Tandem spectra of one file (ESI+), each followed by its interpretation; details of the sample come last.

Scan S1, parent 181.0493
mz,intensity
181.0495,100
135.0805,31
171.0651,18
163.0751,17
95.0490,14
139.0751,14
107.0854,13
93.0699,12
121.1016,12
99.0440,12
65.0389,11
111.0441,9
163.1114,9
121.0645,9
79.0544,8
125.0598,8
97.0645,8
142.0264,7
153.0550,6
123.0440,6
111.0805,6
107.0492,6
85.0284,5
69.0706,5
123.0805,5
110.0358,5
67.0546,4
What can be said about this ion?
The ion is C9H9O4+. Confidence 1.00. Retention time: 1.7 min.
Annotated peaks: 65.0389: C5H5+; 67.0546: C5H7+; 79.0544: C6H7+; 85.0284: C4H5O2+; 93.0699: C7H9+; 95.0490: C6H7O+; 97.0645: C6H9O+; 99.0440: C5H7O2+; 107.0492: C7H7O+; 110.0358: C6H6O2+•; 111.0441: C6H7O2+; 123.0440: C7H7O2+; 125.0598: C7H9O2+; 142.0264: C6H6O4+•; 153.0550: C8H9O3+; 181.0495: C9H9O4+ (precursor)

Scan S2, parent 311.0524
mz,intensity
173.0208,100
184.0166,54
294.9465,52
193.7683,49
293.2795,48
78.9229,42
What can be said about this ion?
The ion is C15H12NaO6+. Another ion of the same compound would help confirm this. Retention time: 1.9 min.

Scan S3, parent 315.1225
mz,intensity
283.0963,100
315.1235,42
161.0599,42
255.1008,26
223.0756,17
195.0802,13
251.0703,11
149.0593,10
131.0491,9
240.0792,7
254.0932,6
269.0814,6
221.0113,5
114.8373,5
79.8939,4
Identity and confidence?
The ion is C18H19O5+. This scan alone may not settle the call. Confidence 0.94. Retention time: 2.1 min.
Annotated peaks: 131.0491: C9H7O+; 149.0593: C9H9O2+; 161.0599: C10H9O2+; 195.0802: C14H11O+; 223.0756: C15H11O2+; 251.0703: C16H11O3+; 255.1008: C16H15O3+; 269.0814: C16H13O4+; 283.0963: C17H15O4+; 315.1235: C18H19O5+ (precursor)

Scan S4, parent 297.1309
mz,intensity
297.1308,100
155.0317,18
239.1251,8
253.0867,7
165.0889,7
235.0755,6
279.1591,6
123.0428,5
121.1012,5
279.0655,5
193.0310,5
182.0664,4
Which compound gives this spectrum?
Tentative composition C13H22NaO6+. Confidence 0.51. Retention time: 2.3 min.
Annotated peaks: 121.1012: C9H13+; 155.0317: C5H8NaO4+; 165.0889: C8H14NaO2+; 239.1251: C11H20NaO4+; 297.1308: C13H22NaO6+ (precursor)

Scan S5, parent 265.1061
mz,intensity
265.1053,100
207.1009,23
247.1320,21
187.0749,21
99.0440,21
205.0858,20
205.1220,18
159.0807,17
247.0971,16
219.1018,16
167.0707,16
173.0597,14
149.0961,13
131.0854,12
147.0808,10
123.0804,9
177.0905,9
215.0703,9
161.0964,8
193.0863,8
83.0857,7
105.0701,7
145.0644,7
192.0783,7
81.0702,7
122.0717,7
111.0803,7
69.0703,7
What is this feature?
Precursor loses CH2O2 to 219.1018, C2H4O2 to 205.0858. Low-mass fragments fit 167.0707 C9H11O3+, 149.0961 C10H13O+, 145.0644 C10H9O+, 131.0854 C10H11+, 123.0804 C8H11O+, 122.0717 C6H8N3+, 111.0803 C7H11O+, 105.0701 C8H9+, 99.0440 C5H7O2+, 83.0857 C6H11+, 81.0702 C6H9+, 69.0703 C5H9+. Formula: undetermined. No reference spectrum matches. Retention time: 2.3 min.

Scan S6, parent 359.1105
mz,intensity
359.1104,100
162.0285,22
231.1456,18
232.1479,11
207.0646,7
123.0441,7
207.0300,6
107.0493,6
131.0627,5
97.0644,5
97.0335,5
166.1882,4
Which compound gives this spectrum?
Tentative composition C17H20NaO7+. Another ion of the same compound would help confirm this. Retention time: 2.6 min.

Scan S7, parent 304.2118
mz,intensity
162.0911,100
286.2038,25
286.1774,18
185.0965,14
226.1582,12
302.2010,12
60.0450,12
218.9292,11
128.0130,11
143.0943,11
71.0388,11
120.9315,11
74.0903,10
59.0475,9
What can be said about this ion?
Tentative composition C15H30NO5+. Confidence 0.70. Retention time: 2.8 min.
Annotated peaks: 60.0450: C2H6NO+; 162.0911: C10H12NO+

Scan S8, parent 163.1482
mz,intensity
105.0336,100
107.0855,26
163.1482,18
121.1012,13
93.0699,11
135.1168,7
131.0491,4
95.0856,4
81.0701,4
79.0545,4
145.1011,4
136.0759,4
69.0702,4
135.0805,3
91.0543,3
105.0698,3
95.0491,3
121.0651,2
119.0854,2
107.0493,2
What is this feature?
Tentative composition C12H19+. Retention time: 2.9 min.

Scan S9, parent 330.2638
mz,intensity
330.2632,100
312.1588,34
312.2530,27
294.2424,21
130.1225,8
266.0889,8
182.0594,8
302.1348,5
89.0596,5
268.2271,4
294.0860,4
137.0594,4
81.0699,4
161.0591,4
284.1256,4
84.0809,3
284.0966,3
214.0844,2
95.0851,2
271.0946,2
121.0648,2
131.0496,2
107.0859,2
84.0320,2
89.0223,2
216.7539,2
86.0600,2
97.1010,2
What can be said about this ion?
The ion is C18H36NO4+. Confidence 0.95. Retention time: 3.1 min.
Annotated peaks: 81.0699: C6H9+; 84.0809: C5H10N+; 86.0600: C4H8NO+; 89.0223: C3H5O3+; 95.0851: C7H11+; 97.1010: C7H13+; 107.0859: C8H11+; 121.0648: C8H9O+; 130.1225: C7H16NO+; 131.0496: C9H7O+; 137.0594: C8H9O2+; 268.2271: C16H30NO2+; 294.2424: C18H32NO2+; 312.2530: C18H34NO3+; 330.2632: C18H36NO4+ (precursor)

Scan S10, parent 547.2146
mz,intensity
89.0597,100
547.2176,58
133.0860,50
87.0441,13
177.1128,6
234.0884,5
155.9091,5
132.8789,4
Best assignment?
Candidate ion formulas, none certain: C26H36NaO11+, score 0.60. The first would be C26H36O11 as [M+Na]+. Assuming C26H36NaO11+: assigned ions: 177.1128 C8H17O4+, 133.0860 C6H13O3+, 89.0597 C4H9O2+, 87.0441 C4H7O2+. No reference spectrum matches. Retention time: 3.2 min.

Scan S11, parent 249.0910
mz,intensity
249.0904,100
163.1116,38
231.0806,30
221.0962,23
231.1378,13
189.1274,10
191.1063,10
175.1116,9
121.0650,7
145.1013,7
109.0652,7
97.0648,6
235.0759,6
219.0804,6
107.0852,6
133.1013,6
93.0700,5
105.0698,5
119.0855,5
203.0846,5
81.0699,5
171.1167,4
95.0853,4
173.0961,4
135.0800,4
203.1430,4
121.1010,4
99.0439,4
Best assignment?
The ion is C17H13O2+. Retention time: 3.4 min.

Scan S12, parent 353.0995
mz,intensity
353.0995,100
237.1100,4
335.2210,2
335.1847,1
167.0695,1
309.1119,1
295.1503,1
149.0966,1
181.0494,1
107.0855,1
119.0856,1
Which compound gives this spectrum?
The ion is C18H18NaO6+. Another ion of the same compound would help confirm this. Retention time: 3.4 min.

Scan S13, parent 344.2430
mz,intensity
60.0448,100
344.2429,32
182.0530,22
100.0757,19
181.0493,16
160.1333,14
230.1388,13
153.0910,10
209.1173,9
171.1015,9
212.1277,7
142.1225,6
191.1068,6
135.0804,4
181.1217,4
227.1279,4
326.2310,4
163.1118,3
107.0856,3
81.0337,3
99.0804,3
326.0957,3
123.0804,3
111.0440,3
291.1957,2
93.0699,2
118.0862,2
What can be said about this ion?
Tentative composition C18H34NO5+. Confidence 0.54. Retention time: 3.5 min.
Annotated peaks: 60.0448: C2H6NO+; 100.0757: C5H10NO+; 135.0804: C9H11O+; 142.1225: C8H16NO+; 153.0910: C9H13O2+; 160.1333: C8H18NO2+; 171.1015: C9H15O3+; 181.0493: C9H9O4+; 181.1217: C11H17O2+; 212.1277: C11H18NO3+; 227.1279: C12H19O4+; 230.1388: C11H20NO4+; 344.2429: C18H34NO5+ (precursor)

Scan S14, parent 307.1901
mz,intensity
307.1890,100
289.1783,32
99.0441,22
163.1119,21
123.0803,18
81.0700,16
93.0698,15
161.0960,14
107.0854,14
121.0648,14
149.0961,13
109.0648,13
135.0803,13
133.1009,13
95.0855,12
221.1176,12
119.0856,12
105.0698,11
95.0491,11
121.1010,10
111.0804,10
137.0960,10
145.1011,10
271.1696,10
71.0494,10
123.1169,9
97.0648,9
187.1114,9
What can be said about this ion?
The ion is C18H27O4+. Confidence 0.97. Retention time: 3.6 min.
Annotated peaks: 71.0494: C4H7O+; 81.0700: C6H9+; 93.0698: C7H9+; 95.0491: C6H7O+; 95.0855: C7H11+; 97.0648: C6H9O+; 99.0441: C5H7O2+; 105.0698: C8H9+; 107.0854: C8H11+; 109.0648: C7H9O+; 111.0804: C7H11O+; 119.0856: C9H11+; 121.0648: C8H9O+; 121.1010: C9H13+; 123.0803: C8H11O+; 123.1169: C9H15+; 133.1009: C10H13+; 135.0803: C9H11O+; 137.0960: C9H13O+; 145.1011: C11H13+; 149.0961: C10H13O+; 161.0960: C11H13O+; 163.1119: C11H15O+; 187.1114: C13H15O+; 221.1176: C13H17O3+; 271.1696: C18H23O2+; 307.1890: C18H27O4+ (precursor)

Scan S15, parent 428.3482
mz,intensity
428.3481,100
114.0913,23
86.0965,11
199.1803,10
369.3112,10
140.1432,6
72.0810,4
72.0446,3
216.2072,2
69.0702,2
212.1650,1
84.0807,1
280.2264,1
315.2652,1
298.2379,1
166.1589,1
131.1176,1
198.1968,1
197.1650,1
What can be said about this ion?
Ion C23H46N3O4+, likely [M+H]+ of C23H45N3O4; structure open. Confidence 0.87. Retention time: 3.7 min.
Possible structures for C23H45N3O4 [M+H]+ (probability): CC(=O)NCCCCNCCCCCNC(=O)CCCCCCCCCCC(=O)O (in silico) (15%); something else (85%)
Annotated peaks: 69.0702: C5H9+; 72.0446: C3H6NO+; 72.0810: C4H10N+; 84.0807: C5H10N+; 86.0965: C5H12N+; 114.0913: C6H12NO+; 140.1432: C9H18N+; 199.1803: C11H23N2O+; 212.1650: C12H22NO2+; 216.2072: C11H26N3O+; 280.2264: C17H30NO2+; 369.3112: C21H41N2O3+; 428.3481: C23H46N3O4+ (precursor)

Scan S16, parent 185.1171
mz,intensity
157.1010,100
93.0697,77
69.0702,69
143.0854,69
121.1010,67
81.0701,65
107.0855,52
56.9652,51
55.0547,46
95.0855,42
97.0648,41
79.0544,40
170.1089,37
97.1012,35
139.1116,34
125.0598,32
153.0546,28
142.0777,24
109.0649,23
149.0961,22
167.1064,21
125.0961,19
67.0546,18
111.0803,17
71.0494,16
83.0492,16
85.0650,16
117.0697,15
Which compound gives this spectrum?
The ion is C10H17O3+. Confidence 1.00. Retention time: 3.7 min.
Possible structures (probability): Sebacic acid, O=C(O)CCCCCCCCC(=O)O as [M+H-H2O]+ (28%); oxacycloundecane-2,4-dione, O=C1CCCCCCCOC(=O)C1 as [M+H]+ (9%); oxacycloundecane-2,3-dione, O=C1CCCCCCCCOC1=O as [M+H]+ (3%); something else (60%)
Annotated peaks: 55.0547: C4H7+; 67.0546: C5H7+; 69.0702: C5H9+; 71.0494: C4H7O+; 79.0544: C6H7+; 81.0701: C6H9+; 83.0492: C5H7O+; 85.0650: C5H9O+; 93.0697: C7H9+; 95.0855: C7H11+; 97.0648: C6H9O+; 97.1012: C7H13+; 107.0855: C8H11+; 109.0649: C7H9O+; 111.0803: C7H11O+; 117.0697: C9H9+; 121.1010: C9H13+; 125.0598: C7H9O2+; 125.0961: C8H13O+; 139.1116: C9H15O+; 149.0961: C10H13O+; 167.1064: C10H15O2+

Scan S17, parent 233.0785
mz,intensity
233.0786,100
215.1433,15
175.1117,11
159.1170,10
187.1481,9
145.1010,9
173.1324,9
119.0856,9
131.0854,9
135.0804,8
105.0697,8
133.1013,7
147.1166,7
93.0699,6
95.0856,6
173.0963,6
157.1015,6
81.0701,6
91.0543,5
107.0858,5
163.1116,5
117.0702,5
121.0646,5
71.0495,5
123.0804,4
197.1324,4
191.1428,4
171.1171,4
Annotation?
Ion C11H14NaO4+, likely [M+Na]+ of C11H14O4; structure open. Confidence 0.73. Retention time: 3.8 min.
Annotated peaks: 71.0495: C4H7O+; 81.0701: C6H9+; 91.0543: C7H7+; 93.0699: C7H9+; 95.0856: C7H11+; 105.0697: C8H9+; 107.0858: C8H11+; 117.0702: C9H9+; 119.0856: C9H11+; 121.0646: C8H9O+; 123.0804: C8H11O+; 131.0854: C10H11+; 135.0804: C9H11O+; 233.0786: C11H14NaO4+ (precursor)

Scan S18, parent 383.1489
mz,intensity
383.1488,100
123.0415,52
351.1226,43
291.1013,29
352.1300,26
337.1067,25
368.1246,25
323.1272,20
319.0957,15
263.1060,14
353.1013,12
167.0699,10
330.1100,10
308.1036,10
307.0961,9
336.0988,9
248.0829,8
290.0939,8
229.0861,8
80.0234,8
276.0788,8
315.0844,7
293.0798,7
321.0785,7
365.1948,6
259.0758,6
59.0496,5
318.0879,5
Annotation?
The ion is C22H23O6+. Confidence 1.00. Retention time: 3.9 min.
Annotated peaks: 59.0496: C3H7O+; 167.0699: C9H11O3+; 229.0861: C14H13O3+; 248.0829: C17H12O2+•; 263.1060: C18H15O2+; 276.0788: C18H12O3+•; 290.0939: C19H14O3+•; 291.1013: C19H15O3+; 293.0798: C18H13O4+; 307.0961: C19H15O4+; 308.1036: C19H16O4+•; 318.0879: C20H14O4+•; 319.0957: C20H15O4+; 323.1272: C20H19O4+; 330.1100: C18H18O6+•; 336.0988: C20H16O5+•; 337.1067: C20H17O5+; 351.1226: C21H19O5+; 352.1300: C21H20O5+•; 353.1013: C20H17O6+; 368.1246: C21H20O6+•; 383.1488: C22H23O6+ (precursor)

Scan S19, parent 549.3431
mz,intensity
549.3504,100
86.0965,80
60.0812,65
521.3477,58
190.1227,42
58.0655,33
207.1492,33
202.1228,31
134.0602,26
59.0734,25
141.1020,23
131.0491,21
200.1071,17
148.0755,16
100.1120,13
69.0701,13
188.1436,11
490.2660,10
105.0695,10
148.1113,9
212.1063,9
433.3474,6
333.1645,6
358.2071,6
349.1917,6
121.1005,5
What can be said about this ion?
Precursor loses CO to 521.3477. Low-mass fragments fit 141.1020 C7H13N2O+, 105.0695 C8H9+, 100.1120 C6H14N+, 86.0965 C5H12N+, 69.0701 C5H9+, 60.0812 C3H10N+, 58.0655 C3H8N+. Commonly read as 86.0965 (leucine or isoleucine immonium), though other structures fit. Candidate ion formulas, none certain: C32H45N4O4+, score 0.17. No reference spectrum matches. Retention time: 4.1 min.

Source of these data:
Source given for the study: environmental samples
MS platform: Q Exactive
Method: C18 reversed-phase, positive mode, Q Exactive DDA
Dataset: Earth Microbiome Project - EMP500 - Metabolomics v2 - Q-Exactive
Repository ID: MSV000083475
